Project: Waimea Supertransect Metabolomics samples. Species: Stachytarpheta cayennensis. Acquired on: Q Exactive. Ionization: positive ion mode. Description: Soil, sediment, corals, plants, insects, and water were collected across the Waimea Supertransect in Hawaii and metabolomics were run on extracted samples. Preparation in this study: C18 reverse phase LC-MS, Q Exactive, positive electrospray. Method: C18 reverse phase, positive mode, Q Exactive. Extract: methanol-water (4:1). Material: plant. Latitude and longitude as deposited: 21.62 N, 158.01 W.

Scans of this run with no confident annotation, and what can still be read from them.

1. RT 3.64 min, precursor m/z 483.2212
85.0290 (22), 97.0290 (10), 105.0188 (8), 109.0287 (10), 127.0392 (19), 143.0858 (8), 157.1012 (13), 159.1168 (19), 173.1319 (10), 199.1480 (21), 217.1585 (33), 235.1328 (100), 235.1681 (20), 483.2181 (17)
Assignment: Mass differences fit C12H20O10 to 159.1168. By mass alone: 159.1168 C12H15+, 157.1012 C12H13+, 143.0858 C11H11+, 127.0392 C6H7O3+, 109.0287 C6H5O2+, 105.0188 C3H5O4+, 97.0290 C5H5O2+, 85.0290 C4H5O2+. No confident formula. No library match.

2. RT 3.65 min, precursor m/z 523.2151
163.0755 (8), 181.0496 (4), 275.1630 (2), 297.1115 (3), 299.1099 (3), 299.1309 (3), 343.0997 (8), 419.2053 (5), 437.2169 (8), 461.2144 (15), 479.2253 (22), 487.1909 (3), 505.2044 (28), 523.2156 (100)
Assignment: Mass differences fit CO2 to 479.2253, C3H2O3 to 437.2169. Ion formula probably C24H36NaO11+.

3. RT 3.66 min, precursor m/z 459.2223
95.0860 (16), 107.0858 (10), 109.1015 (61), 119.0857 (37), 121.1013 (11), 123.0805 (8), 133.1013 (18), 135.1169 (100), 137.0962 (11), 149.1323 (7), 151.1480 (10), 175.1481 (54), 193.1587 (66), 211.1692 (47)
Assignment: Mass differences fit C12H20O10 to 135.1169. [M+H]+ of C22H34O10; a weak lead is CC1=CC(=O)CC(C)(C)C1CCC(C)OC1OC(COC(=O)CC(=O)O)C(O)C(O)C1O or something close to it. Likely class: Fatty Acyls.
Structure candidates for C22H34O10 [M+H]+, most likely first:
  CC1=CC(=O)CC(C)(C)C1CCC(C)OC1OC(COC(=O)CC(=O)O)C(O)C(O)C1O (0.69)
  not listed (0.31)

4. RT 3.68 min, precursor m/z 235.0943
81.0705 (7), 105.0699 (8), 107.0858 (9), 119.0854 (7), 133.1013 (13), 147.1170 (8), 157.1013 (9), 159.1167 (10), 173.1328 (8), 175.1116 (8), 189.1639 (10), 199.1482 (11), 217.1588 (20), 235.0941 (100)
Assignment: Ion C11H16NaO4+, likely [M+Na]+ of C11H16O4; structure open.

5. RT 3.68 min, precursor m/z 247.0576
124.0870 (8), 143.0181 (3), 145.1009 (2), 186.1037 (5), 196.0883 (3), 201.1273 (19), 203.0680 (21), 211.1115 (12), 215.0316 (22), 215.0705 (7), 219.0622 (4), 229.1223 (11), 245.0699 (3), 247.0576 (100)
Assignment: Mass differences fit CO to 219.0622, CH4O to 215.0316, CO2 to 203.0680. Ion C11H12NaO5+, likely [M+Na]+ of C11H12O5; structure open.

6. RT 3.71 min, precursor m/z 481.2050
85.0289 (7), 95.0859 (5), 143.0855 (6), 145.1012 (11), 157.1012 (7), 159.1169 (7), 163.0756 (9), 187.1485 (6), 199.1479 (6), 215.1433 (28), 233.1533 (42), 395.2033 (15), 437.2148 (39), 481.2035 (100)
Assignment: By mass alone: 159.1169 C12H15+, 157.1012 C12H13+, 145.1012 C11H13+, 143.0855 C11H11+, 95.0859 C7H11+, 85.0289 C4H5O2+. No confident formula. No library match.

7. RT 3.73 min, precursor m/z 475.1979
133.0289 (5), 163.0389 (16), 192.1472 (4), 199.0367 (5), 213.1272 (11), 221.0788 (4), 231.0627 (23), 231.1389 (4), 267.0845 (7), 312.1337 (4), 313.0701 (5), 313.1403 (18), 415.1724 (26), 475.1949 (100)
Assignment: No confident formula. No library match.

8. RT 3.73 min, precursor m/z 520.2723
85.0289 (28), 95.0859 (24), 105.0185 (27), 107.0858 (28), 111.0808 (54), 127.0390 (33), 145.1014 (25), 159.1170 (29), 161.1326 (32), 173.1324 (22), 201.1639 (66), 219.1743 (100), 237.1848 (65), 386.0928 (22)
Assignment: By mass alone: 161.1326 C12H17+, 159.1170 C12H15+, 145.1014 C11H13+, 127.0390 C6H7O3+, 111.0808 C7H11O+, 107.0858 C8H11+, 105.0185 C3H5O4+, 85.0289 C4H5O2+. Formula candidates: C28H42NO6S+ (score 0.55, explains 92%); C22H43NNaO11+ (score 0.09, explains 92%). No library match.

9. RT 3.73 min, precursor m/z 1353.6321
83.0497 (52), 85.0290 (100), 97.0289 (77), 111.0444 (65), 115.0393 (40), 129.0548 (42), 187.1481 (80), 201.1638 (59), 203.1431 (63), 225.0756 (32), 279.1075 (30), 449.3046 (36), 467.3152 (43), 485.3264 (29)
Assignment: Ion formula probably C63H101O31+.

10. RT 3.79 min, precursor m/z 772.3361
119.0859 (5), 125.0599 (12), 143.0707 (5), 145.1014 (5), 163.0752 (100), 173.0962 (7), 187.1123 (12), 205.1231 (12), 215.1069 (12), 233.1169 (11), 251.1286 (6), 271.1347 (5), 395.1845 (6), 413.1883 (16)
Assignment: By mass alone: 143.0707 C7H11O3+, 125.0599 C7H9O2+. No confident formula. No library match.

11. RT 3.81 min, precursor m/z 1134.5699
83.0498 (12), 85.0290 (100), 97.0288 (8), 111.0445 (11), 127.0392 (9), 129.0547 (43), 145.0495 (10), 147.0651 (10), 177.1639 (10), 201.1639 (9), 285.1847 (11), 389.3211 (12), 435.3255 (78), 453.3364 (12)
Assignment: Ion C54H88NO24+, likely [M+NH4]+ of C54H84O24; structure open.

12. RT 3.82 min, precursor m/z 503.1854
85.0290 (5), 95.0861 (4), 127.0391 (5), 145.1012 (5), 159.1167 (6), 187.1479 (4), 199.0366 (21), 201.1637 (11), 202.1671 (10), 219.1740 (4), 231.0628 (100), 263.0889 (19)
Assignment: By mass alone: 159.1167 C12H15+, 145.1012 C11H13+, 85.0290 C4H5O2+. No confident formula. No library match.

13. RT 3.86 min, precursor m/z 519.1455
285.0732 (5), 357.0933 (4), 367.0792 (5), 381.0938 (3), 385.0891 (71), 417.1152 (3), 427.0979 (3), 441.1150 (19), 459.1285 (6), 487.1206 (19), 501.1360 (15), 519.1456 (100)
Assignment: Mass differences fit H2O to 501.1360, CH4O to 487.1206. Ion C23H28NaO12+, likely [M+Na]+ of C23H28O12; structure open.

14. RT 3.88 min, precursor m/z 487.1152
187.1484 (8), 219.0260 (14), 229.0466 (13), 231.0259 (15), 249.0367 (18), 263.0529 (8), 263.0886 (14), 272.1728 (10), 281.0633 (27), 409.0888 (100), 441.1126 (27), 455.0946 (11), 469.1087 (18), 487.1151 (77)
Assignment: No confident formula. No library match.

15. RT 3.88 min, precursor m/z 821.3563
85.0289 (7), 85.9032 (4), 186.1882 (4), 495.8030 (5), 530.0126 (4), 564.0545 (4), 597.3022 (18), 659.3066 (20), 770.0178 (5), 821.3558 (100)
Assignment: Mass differences fit C6H10O5 to 659.3066. Ion formula probably C39H58NaO17+.

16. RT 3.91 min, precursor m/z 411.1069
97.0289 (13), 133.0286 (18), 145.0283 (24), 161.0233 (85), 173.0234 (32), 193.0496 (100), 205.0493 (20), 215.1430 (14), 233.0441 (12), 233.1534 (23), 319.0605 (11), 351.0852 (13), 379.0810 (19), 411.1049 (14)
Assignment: Mass differences fit CH4O to 379.0810. Ion C22H19O8+, likely [M+H]+ of C22H18O8; structure open.

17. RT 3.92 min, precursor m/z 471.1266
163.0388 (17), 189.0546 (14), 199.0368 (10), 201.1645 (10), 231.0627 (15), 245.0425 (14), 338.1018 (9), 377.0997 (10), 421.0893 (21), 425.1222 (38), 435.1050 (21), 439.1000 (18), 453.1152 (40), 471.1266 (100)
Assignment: Reads as metal adduct ion.

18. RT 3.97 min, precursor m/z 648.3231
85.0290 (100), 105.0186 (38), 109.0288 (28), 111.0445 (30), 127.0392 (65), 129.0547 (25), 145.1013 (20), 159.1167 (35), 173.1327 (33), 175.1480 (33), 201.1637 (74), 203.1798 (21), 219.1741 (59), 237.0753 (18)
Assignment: Ion formula probably C30H50NO14+. This ion alone may not settle the call.

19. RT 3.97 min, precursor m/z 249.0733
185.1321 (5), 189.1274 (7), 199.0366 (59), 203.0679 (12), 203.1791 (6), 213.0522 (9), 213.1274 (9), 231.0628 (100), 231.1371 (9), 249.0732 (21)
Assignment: Mass differences fit H2O to 231.0628, CH2O2 to 203.0679. [M+Na]+ of C11H14O5; best candidate, uncertain: Genipin, COC(=O)C1=COC(O)C2C(CO)=CCC12. Likely class: Prenol lipids.
Structure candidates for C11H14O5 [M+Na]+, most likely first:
  Genipin, COC(=O)C1=COC(O)C2C(CO)=CCC12 (0.56)
  COC(=O)C1=C2CCC(C)=C2C(O)OC1O (0.07)
  not listed (0.37)

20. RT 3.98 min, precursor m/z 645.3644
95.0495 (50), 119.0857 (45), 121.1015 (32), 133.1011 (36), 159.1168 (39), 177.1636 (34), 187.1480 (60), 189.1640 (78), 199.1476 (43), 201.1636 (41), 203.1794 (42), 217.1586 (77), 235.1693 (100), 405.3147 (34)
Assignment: [M+H-H2O]+ of C36H54O11; a weak lead is CC1(C)CCC2(C(=O)O)CCC3(C)C(=CCC4C5(C)CC(O)C(OC6OC(C(=O)O)C(O)C(O)C6O)C(C)(C=O)C5CCC43C)C2C1 or something close to it.

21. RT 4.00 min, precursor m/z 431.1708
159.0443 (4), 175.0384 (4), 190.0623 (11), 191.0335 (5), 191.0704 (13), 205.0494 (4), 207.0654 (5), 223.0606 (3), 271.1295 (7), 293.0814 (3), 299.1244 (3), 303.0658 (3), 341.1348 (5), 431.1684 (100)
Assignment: Probably not a sample metabolite as such: calcium adduct ion, CaC17H31N2O8+.

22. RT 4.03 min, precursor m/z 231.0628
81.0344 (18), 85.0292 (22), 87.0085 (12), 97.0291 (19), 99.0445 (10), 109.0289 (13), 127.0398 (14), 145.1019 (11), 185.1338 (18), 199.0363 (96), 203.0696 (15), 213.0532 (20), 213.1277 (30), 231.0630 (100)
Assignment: Mass differences fit H2O to 213.0532, CO to 203.0696, CH4O to 199.0363. Ion C11H12NaO4+, likely [M+Na]+ of C11H12O4; structure open. A better scan would help confirm this.

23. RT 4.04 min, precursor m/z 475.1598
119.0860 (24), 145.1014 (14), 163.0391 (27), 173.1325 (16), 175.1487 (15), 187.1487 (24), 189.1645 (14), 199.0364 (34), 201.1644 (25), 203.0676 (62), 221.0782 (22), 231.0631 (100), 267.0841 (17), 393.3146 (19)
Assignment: By mass alone: 173.1325 C13H17+, 145.1014 C11H13+, 119.0860 C9H11+. No confident formula. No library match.

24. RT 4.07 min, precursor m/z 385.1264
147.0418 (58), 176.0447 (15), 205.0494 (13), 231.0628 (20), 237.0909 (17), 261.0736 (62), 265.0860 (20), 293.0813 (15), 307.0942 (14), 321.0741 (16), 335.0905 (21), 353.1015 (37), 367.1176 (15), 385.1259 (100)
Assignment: Mass differences fit H2O to 367.1176, CH4O to 353.1015. Ion formula probably C19H22NaO7+.

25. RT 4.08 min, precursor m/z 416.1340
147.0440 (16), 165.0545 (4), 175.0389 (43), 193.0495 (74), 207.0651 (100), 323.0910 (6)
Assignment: Ion C21H22NO8+, likely [M+NH4]+ of C21H18O8; structure open.

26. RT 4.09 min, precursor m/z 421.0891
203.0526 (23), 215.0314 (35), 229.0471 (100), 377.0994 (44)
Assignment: Mass differences fit CO2 to 377.0994. Ion C21H18NaO8+, likely [M+Na]+ of C21H18O8; structure open. This ion alone may not settle the call.

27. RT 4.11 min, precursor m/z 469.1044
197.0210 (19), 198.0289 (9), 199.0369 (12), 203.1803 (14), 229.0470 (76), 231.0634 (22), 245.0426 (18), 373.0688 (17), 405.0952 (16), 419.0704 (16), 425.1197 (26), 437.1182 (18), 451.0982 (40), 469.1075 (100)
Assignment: No confident formula. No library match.

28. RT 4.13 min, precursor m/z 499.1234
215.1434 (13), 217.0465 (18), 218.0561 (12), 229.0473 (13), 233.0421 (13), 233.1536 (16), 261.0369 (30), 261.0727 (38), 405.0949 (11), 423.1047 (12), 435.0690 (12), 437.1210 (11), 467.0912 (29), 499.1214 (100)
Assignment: Ion formula probably C23H24NaO11+.

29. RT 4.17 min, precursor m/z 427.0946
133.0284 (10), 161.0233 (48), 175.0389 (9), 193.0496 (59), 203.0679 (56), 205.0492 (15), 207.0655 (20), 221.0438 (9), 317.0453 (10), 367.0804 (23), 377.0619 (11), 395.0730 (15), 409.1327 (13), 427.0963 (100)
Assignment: Probably not a sample metabolite as such: calcium adduct ion, CaC14H27O10S+.
